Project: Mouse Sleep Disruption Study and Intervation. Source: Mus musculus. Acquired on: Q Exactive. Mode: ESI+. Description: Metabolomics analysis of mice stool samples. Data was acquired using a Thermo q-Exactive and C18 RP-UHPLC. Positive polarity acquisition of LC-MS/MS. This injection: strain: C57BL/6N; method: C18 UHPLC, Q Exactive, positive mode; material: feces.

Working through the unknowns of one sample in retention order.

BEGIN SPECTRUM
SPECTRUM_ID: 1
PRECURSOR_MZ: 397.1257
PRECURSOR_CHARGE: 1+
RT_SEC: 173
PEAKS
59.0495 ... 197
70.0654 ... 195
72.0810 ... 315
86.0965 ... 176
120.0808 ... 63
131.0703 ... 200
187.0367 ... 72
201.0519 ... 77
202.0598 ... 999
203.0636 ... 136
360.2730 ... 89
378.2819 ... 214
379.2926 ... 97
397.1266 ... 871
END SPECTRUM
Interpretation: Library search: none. Formula: undetermined. Fragments with one fitting formula: 120.0808 C8H10N+, 86.0965 C5H12N+, 72.0810 C4H10N+, 70.0654 C4H8N+, 59.0495 C3H7O+.

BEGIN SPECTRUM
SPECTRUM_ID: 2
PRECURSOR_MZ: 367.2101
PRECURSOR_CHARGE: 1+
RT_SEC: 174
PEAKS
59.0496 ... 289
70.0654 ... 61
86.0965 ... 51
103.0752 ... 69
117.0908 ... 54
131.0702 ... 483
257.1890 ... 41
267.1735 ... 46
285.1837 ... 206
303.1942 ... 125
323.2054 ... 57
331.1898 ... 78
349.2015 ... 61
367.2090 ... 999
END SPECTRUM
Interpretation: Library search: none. Formula: undetermined. Neutral losses: H2O to 349.2015, 2 H2O to 331.1898, CH2O2 + H2O to 303.1942. Fragments with one fitting formula: 86.0965 C5H12N+, 70.0654 C4H8N+, 59.0496 C3H7O+.

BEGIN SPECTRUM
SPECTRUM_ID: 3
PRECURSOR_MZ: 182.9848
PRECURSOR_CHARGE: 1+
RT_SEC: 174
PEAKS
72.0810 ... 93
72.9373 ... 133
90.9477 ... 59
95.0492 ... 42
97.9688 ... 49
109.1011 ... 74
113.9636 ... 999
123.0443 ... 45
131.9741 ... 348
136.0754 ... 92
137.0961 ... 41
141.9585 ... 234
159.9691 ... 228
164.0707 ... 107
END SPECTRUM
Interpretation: Reads as inorganic or metal-containing ion.

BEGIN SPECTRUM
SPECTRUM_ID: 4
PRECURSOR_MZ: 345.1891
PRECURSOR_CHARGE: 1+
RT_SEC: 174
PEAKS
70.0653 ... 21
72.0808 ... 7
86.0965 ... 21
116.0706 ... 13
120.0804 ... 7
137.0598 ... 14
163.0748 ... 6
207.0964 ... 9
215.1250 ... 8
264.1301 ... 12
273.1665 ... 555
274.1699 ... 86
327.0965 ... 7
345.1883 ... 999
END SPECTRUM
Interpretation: Likely formula C15H30O7 ([M+Na]+, ion C15H30NaO7+). This scan alone may not settle the call.
Peaks: 273.1665 = C12H26NaO5+ loss of C3H4O2; 345.1883 = precursor
Possible structures for C15H30O7 [M+Na]+ (probability): CC(O)COC(C)COC(C)COC(C)COCCC(=O)O, p=18%; CC(O)COC(C)COC(C)COC(C)COC(C)C(=O)O (in silico), p=10%; CCCCOCCOCCOCCOCCOCCC(=O)O, p=6%; not listed, p=66%

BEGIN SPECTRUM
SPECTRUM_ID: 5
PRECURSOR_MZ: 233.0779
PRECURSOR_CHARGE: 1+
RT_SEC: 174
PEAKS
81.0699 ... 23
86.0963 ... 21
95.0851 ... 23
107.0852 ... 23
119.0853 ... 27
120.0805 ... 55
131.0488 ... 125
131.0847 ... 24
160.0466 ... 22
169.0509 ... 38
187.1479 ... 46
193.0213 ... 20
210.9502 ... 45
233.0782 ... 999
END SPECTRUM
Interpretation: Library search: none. Formula: undetermined. Fragments with one fitting formula: 131.0847 C10H11+, 119.0853 C9H11+, 107.0852 C8H11+, 95.0851 C7H11+, 86.0963 C5H12N+, 81.0699 C6H9+.

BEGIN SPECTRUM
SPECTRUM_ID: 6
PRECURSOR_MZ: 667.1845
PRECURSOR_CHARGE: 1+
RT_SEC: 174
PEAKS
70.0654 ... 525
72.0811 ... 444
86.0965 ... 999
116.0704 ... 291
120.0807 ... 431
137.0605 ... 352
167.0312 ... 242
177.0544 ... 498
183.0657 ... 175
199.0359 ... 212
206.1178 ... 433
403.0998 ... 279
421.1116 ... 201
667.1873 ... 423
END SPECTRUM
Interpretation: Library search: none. Formula: undetermined. Fragments with one fitting formula: 137.0605 C8H9O2+, 120.0807 C8H10N+, 116.0704 C5H10NO2+, 86.0965 C5H12N+, 72.0811 C4H10N+, 70.0654 C4H8N+.

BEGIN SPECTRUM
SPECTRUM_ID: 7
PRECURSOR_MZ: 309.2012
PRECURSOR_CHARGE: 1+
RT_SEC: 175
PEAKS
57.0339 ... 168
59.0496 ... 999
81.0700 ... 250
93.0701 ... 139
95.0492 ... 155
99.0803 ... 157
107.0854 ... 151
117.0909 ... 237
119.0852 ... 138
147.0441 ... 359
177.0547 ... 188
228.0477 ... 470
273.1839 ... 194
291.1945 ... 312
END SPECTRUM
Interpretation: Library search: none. Formula: undetermined. Fragments with one fitting formula: 119.0852 C9H11+, 107.0854 C8H11+, 93.0701 C7H9+, 81.0700 C6H9+, 59.0496 C3H7O+, 57.0339 C3H5O+.

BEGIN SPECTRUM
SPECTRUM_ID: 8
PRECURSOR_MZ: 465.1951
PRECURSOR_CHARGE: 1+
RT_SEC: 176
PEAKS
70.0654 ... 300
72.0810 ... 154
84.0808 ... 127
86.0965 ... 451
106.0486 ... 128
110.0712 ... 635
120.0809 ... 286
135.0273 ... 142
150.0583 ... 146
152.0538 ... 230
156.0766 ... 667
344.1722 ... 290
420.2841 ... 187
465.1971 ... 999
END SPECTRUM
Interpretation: Likely formula C24H30N2O6 ([M+Na]+, ion C24H30N2NaO6+). Another ion of the same compound would help confirm this.
Peaks: 70.0654 = C4H8N+; 72.0810 = C4H10N+; 84.0808 = C5H10N+; 86.0965 = C5H12N+; 120.0809 = C8H10N+; 465.1971 = precursor

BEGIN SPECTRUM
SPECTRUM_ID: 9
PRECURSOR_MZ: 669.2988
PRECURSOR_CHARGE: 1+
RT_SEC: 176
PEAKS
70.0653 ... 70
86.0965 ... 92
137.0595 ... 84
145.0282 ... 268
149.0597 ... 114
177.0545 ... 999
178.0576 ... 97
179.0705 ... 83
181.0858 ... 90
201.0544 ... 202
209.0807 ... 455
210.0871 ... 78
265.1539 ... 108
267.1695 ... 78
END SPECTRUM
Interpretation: Tentative composition C35H45N2O11+.
Peaks: 70.0653 = C4H8N+; 86.0965 = C5H12N+; 137.0595 = C8H9O2+; 145.0282 = C9H5O2+; 149.0597 = C9H9O2+; 177.0545 = C10H9O3+; 179.0705 = C10H11O3+; 181.0858 = C10H13O3+; 201.0544 = C12H9O3+; 209.0807 = C11H13O4+; 265.1539 = C14H21N2O3+; 267.1695 = C14H23N2O3+

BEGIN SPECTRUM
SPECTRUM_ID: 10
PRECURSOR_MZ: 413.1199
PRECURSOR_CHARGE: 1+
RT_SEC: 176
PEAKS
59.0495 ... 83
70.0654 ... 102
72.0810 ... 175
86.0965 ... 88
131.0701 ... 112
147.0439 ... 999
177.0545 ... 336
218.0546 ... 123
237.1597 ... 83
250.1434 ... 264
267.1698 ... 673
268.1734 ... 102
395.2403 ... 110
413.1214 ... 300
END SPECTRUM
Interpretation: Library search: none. Ranked ion formulas (unconfirmed): C18H25N2O5S2+ (91% of fragment height). Fragments with one fitting formula: 86.0965 C5H12N+, 72.0810 C4H10N+, 70.0654 C4H8N+, 59.0495 C3H7O+.

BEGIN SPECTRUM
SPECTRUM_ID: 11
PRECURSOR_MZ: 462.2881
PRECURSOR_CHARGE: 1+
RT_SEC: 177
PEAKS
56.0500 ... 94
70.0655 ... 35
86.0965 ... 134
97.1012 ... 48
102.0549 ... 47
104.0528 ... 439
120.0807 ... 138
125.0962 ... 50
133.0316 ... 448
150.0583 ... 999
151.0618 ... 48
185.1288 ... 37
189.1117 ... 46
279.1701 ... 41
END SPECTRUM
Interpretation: Tentative composition C23H44NO6S+.
Peaks: 56.0500 = C3H6N+; 86.0965 = C5H12N+; 97.1012 = C7H13+; 102.0549 = C4H8NO2+; 104.0528 = C4H10NS+; 120.0807 = C8H10N+; 125.0962 = C8H13O+; 133.0316 = C5H9O2S+; 150.0583 = C5H12NO2S+; 189.1117 = C9H17O4+

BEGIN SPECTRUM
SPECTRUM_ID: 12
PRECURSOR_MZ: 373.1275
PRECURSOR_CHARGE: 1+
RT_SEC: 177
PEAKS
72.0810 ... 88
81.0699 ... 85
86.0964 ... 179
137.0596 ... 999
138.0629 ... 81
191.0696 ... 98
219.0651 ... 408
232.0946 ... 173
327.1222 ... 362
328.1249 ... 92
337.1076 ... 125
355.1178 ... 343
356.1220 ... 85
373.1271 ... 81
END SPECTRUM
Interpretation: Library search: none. Formula: undetermined. Neutral losses: H2O to 355.1178, 2 H2O to 337.1076, CH2O2 to 327.1222. Fragments with one fitting formula: 86.0964 C5H12N+, 81.0699 C6H9+, 72.0810 C4H10N+.

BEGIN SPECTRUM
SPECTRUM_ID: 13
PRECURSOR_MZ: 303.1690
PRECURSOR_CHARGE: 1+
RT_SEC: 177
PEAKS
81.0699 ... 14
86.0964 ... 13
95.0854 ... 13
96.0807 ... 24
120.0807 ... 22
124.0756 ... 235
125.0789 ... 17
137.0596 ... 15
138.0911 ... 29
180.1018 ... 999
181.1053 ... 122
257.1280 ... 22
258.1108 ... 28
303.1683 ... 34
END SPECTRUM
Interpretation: Tentative composition C17H23N2O3+.
Peaks: 124.0756 = C7H10NO+; 180.1018 = C10H14NO2+; 303.1683 = precursor

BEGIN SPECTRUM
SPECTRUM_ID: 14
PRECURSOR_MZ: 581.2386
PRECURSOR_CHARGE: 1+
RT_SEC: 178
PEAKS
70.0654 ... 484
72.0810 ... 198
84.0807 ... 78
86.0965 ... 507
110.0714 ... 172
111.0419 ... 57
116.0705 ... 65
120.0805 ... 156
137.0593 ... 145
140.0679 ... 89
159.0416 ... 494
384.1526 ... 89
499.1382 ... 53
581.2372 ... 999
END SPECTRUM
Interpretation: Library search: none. Formula: undetermined. Fragments with one fitting formula: 120.0805 C8H10N+, 116.0705 C5H10NO2+, 86.0965 C5H12N+, 84.0807 C5H10N+, 72.0810 C4H10N+, 70.0654 C4H8N+.

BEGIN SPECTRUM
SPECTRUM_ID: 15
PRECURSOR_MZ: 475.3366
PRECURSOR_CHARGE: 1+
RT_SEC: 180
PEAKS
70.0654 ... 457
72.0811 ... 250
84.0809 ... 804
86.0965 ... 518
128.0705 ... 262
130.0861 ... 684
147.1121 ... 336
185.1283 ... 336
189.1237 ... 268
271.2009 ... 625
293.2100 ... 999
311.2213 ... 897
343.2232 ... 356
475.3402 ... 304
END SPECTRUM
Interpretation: Tentative composition C24H47N2O7+.
Peaks: 70.0654 = C4H8N+; 72.0811 = C4H10N+; 84.0809 = C5H10N+; 86.0965 = C5H12N+; 128.0705 = C6H10NO2+; 130.0861 = C6H12NO2+; 147.1121 = C6H15N2O2+; 185.1283 = C9H17N2O2+; 189.1237 = C8H17N2O3+; 271.2009 = C14H27N2O3+; 311.2213 = C18H31O4+; 343.2232 = C17H31N2O5+; 475.3402 = precursor

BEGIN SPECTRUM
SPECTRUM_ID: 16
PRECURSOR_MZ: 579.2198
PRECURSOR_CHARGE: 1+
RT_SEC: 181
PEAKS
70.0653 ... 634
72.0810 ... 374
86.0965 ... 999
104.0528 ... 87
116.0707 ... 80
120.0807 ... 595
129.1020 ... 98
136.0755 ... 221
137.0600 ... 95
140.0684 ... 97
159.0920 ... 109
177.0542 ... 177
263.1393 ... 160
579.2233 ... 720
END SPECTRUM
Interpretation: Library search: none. Formula: undetermined. Fragments with one fitting formula: 120.0807 C8H10N+, 116.0707 C5H10NO2+, 86.0965 C5H12N+, 72.0810 C4H10N+, 70.0653 C4H8N+.

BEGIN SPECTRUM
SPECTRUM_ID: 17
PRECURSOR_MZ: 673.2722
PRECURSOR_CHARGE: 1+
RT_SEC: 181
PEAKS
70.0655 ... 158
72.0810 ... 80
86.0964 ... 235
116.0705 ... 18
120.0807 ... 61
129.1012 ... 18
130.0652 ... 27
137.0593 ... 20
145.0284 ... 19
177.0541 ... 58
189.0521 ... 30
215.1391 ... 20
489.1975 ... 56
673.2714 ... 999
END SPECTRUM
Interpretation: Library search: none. Formula: undetermined. Fragments with one fitting formula: 130.0652 C9H8N+, 120.0807 C8H10N+, 116.0705 C5H10NO2+, 86.0964 C5H12N+, 72.0810 C4H10N+, 70.0655 C4H8N+.

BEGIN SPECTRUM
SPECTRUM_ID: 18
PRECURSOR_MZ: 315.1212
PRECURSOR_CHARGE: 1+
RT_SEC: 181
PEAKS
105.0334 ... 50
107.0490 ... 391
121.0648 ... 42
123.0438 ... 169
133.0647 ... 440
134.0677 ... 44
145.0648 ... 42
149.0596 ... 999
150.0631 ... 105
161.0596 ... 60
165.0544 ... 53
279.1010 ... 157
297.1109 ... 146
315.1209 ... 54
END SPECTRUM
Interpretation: Likely formula C18H18O5 ([M+H]+, ion C18H19O5+). Class: Furanoid lignans.
Peaks: 105.0334 = C7H5O+; 107.0490 = C7H7O+; 121.0648 = C8H9O+; 123.0438 = C7H7O2+; 133.0647 = C9H9O+; 145.0648 = C10H9O+; 149.0596 = C9H9O2+; 161.0596 = C10H9O2+; 165.0544 = C9H9O3+; 279.1010 = C18H15O3+ loss of 2 H2O; 297.1109 = C18H17O4+ loss of H2O; 315.1209 = precursor
Possible structures for C18H18O5 [M+H]+ (probability): 4-Hydroxyenterolactone, O=C1OCC(Cc2cccc(O)c2)C1Cc1ccc(O)c(O)c1, p=23%; 4'-Hydroxyenterolactone, O=C1OCC(Cc2ccc(O)c(O)c2)C1Cc1cccc(O)c1, p=20%; 5-Hydroxyenterolactone, O=C1OCC(Cc2cccc(O)c2)C1Cc1cc(O)cc(O)c1, p=6%; 2'-Hydroxyenterolactone, O=C1OCC(Cc2cccc(O)c2O)C1Cc1cccc(O)c1, p=5%; not listed, p=46%

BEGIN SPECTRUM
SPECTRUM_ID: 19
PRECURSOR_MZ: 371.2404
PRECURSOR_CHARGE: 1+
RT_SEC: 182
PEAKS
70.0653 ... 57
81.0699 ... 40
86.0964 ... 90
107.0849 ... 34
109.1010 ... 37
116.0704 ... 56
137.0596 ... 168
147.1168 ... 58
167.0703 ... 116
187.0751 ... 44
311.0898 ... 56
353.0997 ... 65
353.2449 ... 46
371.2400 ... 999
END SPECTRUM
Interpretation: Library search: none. Formula: undetermined. Fragments with one fitting formula: 147.1168 C11H15+, 116.0704 C5H10NO2+, 109.1010 C8H13+, 107.0849 C8H11+, 86.0964 C5H12N+, 81.0699 C6H9+, 70.0653 C4H8N+.

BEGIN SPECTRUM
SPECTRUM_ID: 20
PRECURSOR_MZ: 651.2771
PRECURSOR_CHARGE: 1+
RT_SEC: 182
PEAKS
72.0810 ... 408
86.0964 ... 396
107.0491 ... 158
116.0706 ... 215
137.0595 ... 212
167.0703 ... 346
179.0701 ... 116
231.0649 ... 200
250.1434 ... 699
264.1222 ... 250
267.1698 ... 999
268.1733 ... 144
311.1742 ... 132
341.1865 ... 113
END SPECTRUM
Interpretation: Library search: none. Formula: undetermined. Fragments with one fitting formula: 116.0706 C5H10NO2+, 86.0964 C5H12N+, 72.0810 C4H10N+.

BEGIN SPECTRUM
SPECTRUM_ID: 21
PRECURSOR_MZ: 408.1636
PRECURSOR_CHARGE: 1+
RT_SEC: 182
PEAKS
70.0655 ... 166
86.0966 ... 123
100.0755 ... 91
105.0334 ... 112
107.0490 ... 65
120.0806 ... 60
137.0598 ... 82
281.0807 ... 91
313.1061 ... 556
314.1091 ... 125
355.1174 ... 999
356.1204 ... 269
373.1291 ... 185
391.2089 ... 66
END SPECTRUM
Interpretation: Likely formula C20H22O8 ([M+NH4]+, ion C20H26NO8+).
Peaks: 105.0334 = C7H5O+; 107.0490 = C7H7O+; 137.0598 = C8H9O2+; 281.0807 = C17H13O4+; 313.1061 = C18H17O5+ loss of C2H9NO3; 355.1174 = C20H19O6+ loss of 2 H2O + NH3; 373.1291 = C20H21O7+ loss of H2O + NH3
Possible structures for C20H22O8 [M+NH4]+ (probability): COc1cc(CCC(=O)O)cc(-c2cc(CCC(=O)O)cc(OC)c2O)c1O, p=43%; COc1ccc(-c2c(C(=O)O)cc(OC)c(OC)c2OC)c(CCC(=O)O)c1, p=5%; not listed, p=52%

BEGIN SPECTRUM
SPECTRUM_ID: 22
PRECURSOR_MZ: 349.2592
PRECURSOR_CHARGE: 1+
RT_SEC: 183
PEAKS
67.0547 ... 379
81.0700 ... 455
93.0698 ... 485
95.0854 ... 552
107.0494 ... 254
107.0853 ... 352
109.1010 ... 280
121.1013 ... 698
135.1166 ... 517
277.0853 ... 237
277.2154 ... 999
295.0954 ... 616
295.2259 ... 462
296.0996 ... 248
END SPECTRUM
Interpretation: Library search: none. Formula: undetermined. Fragments with one fitting formula: 135.1166 C10H15+, 121.1013 C9H13+, 109.1010 C8H13+, 107.0853 C8H11+, 107.0494 C7H7O+, 95.0854 C7H11+, 93.0698 C7H9+, 81.0700 C6H9+, 67.0547 C5H7+.

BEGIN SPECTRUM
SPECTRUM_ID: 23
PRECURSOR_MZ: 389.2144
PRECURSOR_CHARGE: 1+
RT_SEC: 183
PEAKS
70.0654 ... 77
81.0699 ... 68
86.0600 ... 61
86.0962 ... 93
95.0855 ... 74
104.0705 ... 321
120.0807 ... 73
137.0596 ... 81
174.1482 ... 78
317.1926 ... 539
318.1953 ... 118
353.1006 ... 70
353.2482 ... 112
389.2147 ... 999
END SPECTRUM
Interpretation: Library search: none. Formula: undetermined. Fragments with one fitting formula: 120.0807 C8H10N+, 104.0705 C4H10NO2+, 95.0855 C7H11+, 86.0962 C5H12N+, 86.0600 C4H8NO+, 81.0699 C6H9+, 70.0654 C4H8N+.

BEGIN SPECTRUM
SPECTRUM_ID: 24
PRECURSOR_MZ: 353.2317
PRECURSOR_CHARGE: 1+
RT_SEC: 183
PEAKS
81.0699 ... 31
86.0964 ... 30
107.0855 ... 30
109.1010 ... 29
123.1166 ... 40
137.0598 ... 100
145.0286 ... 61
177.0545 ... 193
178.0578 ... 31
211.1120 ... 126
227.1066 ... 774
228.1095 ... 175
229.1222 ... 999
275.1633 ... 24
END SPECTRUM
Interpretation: The ion is C20H33O5+. This scan alone may not settle the call. Much of the strong signal is not assigned to this ion.

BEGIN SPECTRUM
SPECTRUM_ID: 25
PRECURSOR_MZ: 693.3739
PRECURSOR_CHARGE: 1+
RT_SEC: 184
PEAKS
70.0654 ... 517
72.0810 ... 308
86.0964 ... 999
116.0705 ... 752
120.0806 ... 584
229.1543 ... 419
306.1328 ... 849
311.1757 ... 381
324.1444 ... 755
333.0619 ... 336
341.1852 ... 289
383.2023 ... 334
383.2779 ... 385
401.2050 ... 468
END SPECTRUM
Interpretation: Tentative composition C40H49N6O5+.
Peaks: 70.0654 = C4H8N+; 72.0810 = C4H10N+; 86.0964 = C5H12N+; 116.0705 = C5H10NO2+; 120.0806 = C8H10N+; 229.1543 = C11H21N2O3+; 311.1757 = C19H23N2O2+; 324.1444 = C17H18N5O2+; 333.0619 = C17H9N4O4+; 341.1852 = C20H25N2O3+; 401.2050 = C22H29N2O5+

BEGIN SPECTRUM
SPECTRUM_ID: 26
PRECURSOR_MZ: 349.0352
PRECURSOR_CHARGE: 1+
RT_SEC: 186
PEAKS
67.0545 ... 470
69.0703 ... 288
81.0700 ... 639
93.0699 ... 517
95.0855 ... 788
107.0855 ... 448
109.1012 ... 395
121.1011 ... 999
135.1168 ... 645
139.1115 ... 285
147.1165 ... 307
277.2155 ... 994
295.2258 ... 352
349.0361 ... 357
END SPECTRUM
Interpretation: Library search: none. Formula: undetermined. Fragments with one fitting formula: 147.1165 C11H15+, 135.1168 C10H15+, 121.1011 C9H13+, 109.1012 C8H13+, 107.0855 C8H11+, 95.0855 C7H11+, 93.0699 C7H9+, 81.0700 C6H9+, 69.0703 C5H9+, 67.0545 C5H7+.

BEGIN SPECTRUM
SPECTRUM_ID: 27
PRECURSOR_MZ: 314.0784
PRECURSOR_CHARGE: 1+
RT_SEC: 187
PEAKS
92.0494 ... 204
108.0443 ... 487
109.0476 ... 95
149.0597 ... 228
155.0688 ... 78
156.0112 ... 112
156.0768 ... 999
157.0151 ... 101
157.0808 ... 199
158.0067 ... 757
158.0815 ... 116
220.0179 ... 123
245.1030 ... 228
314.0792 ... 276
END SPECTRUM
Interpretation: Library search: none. Formula: undetermined. Fragments with one fitting formula: 158.0815 C7H12NO3+, 92.0494 C6H6N+.

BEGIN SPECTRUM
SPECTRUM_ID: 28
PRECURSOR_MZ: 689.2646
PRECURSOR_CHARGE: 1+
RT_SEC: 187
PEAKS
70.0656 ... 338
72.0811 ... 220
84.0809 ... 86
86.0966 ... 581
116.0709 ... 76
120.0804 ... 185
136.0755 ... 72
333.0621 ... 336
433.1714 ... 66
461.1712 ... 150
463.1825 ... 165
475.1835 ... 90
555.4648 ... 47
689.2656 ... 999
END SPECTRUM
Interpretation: Tentative composition C35H42N2NaO11+. Another ion of the same compound would help confirm this.
Peaks: 70.0656 = C4H8N+; 72.0811 = C4H10N+; 84.0809 = C5H10N+; 86.0966 = C5H12N+; 116.0709 = C5H10NO2+; 120.0804 = C8H10N+; 136.0755 = C8H10NO+; 463.1825 = C24H28N2NaO6+; 689.2656 = precursor

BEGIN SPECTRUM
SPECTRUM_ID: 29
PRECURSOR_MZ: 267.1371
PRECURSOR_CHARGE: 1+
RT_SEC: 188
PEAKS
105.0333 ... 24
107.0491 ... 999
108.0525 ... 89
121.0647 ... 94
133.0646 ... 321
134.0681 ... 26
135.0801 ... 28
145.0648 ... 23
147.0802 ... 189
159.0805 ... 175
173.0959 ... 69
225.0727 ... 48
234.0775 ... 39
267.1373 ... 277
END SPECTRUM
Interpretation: Likely formula C18H18O2 ([M+H]+, ion C18H19O2+).
Peaks: 107.0491 = C7H7O+; 121.0647 = C8H9O+; 133.0646 = C9H9O+; 147.0802 = C10H11O+; 159.0805 = C11H11O+; 173.0959 = C12H13O+ loss of C6H6O; 267.1373 = precursor
Possible structures for C18H18O2 [M+H]+ (probability): 4b,5,6,10b,11,12-hexahydrochrysene-2,8-diol, Oc1ccc2c(c1)CCC1c3ccc(O)cc3CCC21, p=8%; Oc1ccc2c(c1)CCC1(C2)Cc2ccc(O)cc2C1, p=5%; Oc1ccc2c(c1)CC1(CC2)Cc2ccc(O)cc2C1, p=4%; not listed, p=83%
